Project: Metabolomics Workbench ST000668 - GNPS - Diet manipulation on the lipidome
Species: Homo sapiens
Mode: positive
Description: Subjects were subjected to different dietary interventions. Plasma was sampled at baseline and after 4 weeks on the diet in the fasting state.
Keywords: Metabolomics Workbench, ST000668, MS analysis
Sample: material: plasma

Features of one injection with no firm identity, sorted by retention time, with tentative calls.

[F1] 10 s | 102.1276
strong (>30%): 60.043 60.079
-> Best ion formula, uncertain: C6H16N+. Some main peaks are unassigned, so the spectrum may be mixed.

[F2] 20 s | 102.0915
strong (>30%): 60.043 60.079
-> Best ion formula, uncertain: C5H12NO+. Some main peaks are unassigned, so the spectrum may be mixed.

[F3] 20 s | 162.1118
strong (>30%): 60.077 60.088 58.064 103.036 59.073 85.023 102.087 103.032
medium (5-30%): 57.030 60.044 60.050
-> The ion is C7H16NO3+.

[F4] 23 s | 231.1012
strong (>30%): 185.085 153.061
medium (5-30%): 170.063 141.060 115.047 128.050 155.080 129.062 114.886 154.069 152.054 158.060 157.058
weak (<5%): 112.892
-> Best ion formula, uncertain: C14H15O3+. The call may need more than this one scan. Some main peaks are unassigned, so the spectrum may be mixed.

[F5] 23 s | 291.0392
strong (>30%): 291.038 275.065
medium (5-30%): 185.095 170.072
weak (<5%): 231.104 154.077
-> Reads as calcium adduct ion (CaC9H15O8+).

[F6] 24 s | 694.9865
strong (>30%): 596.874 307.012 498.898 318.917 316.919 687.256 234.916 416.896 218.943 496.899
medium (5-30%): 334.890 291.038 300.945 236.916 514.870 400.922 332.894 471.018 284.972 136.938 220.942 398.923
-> Likely inorganic or metal-containing ion.

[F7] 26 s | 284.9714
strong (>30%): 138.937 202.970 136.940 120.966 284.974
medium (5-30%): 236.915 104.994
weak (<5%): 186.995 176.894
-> Likely inorganic or metal-containing ion.

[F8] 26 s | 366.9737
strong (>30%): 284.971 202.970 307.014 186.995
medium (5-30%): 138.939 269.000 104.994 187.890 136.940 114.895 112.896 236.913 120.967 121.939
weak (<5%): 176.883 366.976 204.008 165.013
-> Likely inorganic or metal-containing ion.
